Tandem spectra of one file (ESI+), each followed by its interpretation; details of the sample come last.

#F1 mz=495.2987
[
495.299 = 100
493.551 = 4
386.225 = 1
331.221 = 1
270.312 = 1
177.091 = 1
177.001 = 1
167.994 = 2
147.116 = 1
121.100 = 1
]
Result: Ion formula C29H45NaO3P+; adduct and structure open. This ion alone may not settle the call. Elutes at 501 s.

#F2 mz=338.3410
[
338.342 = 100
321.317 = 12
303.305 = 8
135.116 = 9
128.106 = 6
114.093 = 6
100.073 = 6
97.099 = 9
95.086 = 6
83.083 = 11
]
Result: Low-mass fragments fit 135.116 C10H15+, 128.106 C7H14NO+. No confident formula. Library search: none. Elutes at 502 s.

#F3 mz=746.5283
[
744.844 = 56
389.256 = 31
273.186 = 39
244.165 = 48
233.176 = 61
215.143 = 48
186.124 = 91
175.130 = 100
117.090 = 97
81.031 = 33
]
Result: Low-mass fragments fit 117.090 C6H13O2+. No confident formula. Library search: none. Elutes at 503 s.

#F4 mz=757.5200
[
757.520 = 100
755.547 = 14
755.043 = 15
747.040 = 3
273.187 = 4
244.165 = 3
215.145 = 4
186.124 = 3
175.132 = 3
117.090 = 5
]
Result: Ion formula probably C41H75NO9P+. What was isolated is the M+1 isotope of that ion. Elutes at 505 s.

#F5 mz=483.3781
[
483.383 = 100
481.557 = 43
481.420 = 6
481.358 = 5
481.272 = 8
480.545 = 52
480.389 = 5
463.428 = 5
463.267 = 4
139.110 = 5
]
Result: No confident formula. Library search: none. Elutes at 506 s.

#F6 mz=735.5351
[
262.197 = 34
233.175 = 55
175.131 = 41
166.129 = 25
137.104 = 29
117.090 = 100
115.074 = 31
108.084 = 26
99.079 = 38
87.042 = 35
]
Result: Low-mass fragments fit 117.090 C6H13O2+. No confident formula. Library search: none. Elutes at 507 s.

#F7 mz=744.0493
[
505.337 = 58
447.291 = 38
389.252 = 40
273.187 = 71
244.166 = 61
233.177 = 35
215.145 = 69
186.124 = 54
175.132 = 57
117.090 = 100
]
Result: Low-mass fragments fit 117.090 C6H13O2+. No confident formula. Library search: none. Elutes at 507 s.

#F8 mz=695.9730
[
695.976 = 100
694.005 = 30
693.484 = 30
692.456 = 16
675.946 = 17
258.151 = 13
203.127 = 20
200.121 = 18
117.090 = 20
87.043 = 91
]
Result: Low-mass fragments fit 117.090 C6H13O2+, 87.043 C4H7O2+. No confident formula. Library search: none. Elutes at 508 s.

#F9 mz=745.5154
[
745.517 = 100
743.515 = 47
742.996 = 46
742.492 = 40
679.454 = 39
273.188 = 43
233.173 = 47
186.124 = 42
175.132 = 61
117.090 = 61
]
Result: No confident formula. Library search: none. Elutes at 509 s.

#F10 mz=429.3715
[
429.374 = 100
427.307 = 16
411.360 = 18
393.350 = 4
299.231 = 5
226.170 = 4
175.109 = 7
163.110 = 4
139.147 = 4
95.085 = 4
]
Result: Low-mass fragments fit 163.110 C11H15O+, 139.147 C10H19+, 95.085 C7H11+. No confident formula. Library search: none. Elutes at 509 s.

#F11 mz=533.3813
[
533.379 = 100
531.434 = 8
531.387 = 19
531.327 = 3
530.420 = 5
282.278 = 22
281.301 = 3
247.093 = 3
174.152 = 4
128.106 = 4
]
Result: Low-mass fragments fit 128.106 C7H14NO+. No confident formula. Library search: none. Elutes at 509 s.

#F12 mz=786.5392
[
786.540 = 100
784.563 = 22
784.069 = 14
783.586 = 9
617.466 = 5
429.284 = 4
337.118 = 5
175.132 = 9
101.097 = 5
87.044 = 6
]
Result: Ion formula probably C46H77NO7P+. This scan alone may not settle the call. Elutes at 510 s.

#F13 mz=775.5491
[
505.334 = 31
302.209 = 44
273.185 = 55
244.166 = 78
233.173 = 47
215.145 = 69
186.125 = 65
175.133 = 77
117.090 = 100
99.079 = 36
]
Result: No confident formula. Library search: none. Elutes at 515 s.

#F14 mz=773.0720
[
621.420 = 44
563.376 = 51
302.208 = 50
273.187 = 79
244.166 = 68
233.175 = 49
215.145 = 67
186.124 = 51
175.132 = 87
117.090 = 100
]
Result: No confident formula. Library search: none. Elutes at 516 s.

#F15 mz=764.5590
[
291.218 = 35 <C18H29NO2+•>
262.196 = 35
233.175 = 81 <C15H23NO+•>
204.154 = 43
175.132 = 100 <C9H19O3+>
157.121 = 29 <C9H17O2+>
137.105 = 40
117.089 = 90 <C6H13O2+>
108.084 = 31
101.096 = 30 <C6H13O+>
]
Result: A weak lead: PC 36:4, C44H80NO8P, [M+H-H2O]+. This scan alone may not settle the call. Confidence 0.68. Elutes at 516 s.

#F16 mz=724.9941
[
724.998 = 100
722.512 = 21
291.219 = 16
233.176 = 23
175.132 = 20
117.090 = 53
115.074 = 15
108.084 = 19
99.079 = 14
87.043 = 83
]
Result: Low-mass fragments fit 115.074 C6H11O2+, 87.043 C4H7O2+. No confident formula. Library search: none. Elutes at 516 s.

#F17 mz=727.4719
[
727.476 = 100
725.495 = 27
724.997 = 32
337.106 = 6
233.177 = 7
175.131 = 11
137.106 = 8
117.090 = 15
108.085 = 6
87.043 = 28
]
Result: Low-mass fragments fit 137.106 C8H13N2+, 117.090 C6H13O2+, 87.043 C4H7O2+. No confident formula. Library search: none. Elutes at 517 s.

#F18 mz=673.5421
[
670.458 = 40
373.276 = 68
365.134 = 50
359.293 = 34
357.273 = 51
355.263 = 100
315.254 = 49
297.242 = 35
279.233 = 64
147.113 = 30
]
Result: Ion formula C42H73O6+; adduct and structure open. This scan alone may not settle the call. Elutes at 519 s.

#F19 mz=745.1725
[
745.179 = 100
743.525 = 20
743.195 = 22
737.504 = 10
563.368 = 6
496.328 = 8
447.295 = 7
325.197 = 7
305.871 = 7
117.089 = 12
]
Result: No confident formula. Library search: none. Elutes at 520 s.

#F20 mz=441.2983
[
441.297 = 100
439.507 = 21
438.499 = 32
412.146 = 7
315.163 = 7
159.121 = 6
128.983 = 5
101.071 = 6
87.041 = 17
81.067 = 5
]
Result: Ion formula probably C26H42NaO4+. This scan alone may not settle the call. Elutes at 520 s.

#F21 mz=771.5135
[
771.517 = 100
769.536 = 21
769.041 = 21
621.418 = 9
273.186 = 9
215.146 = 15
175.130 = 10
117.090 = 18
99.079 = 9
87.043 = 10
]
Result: Low-mass fragments fit 117.090 C6H13O2+, 87.043 C4H7O2+. No confident formula. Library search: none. Elutes at 521 s.

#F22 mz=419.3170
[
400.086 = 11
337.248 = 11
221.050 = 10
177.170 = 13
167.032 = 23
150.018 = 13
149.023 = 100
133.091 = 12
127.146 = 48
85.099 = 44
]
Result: Ion formula C26H43O4+; adduct and structure open. This scan alone may not settle the call. Some main peaks are unassigned, so the spectrum may be mixed. Elutes at 521 s.

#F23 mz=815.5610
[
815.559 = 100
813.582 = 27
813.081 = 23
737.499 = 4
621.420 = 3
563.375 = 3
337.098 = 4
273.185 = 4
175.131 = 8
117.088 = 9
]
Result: Ion formula probably C42H82NNaO10P+. What was isolated is the M+1 isotope of that ion. Elutes at 522 s.

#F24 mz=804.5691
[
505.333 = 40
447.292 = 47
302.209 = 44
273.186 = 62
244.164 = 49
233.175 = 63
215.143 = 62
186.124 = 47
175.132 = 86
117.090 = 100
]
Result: No confident formula. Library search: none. Elutes at 524 s.

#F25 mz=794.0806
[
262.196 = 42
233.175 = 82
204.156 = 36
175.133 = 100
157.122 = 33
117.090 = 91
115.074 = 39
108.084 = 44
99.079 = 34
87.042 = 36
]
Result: Low-mass fragments fit 117.090 C6H13O2+. No confident formula. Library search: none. Elutes at 526 s.

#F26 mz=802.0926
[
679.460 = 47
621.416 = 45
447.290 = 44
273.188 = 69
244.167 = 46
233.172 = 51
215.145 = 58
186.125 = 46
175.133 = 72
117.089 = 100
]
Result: No confident formula. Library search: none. Elutes at 526 s.

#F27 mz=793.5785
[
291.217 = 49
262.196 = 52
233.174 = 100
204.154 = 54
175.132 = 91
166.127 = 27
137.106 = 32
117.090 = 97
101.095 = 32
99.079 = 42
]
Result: Low-mass fragments fit 137.106 C8H13N2+, 117.090 C6H13O2+. No confident formula. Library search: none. Elutes at 528 s.

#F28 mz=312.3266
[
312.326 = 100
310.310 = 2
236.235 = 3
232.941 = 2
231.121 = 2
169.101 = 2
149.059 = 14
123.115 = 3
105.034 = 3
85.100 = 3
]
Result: Ion formula probably C20H42NO+. This scan alone may not settle the call. Elutes at 528 s.

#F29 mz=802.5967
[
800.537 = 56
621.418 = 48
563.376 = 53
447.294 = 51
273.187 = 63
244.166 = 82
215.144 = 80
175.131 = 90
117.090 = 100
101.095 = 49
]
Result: Low-mass fragments fit 117.090 C6H13O2+, 101.095 C6H13O+. No confident formula. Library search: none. Elutes at 529 s.

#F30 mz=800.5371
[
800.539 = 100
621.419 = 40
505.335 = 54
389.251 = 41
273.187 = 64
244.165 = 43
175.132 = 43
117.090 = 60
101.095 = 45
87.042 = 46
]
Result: No confident formula. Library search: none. Elutes at 530 s.

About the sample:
Organism: Homo sapiens
Mass spectrometer: maXis
Study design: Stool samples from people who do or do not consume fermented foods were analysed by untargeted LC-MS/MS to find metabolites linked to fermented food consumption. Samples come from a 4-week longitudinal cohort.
Material: feces
Dataset: Danone fermentation study
Keywords: fecal, fermentation, fermented foods
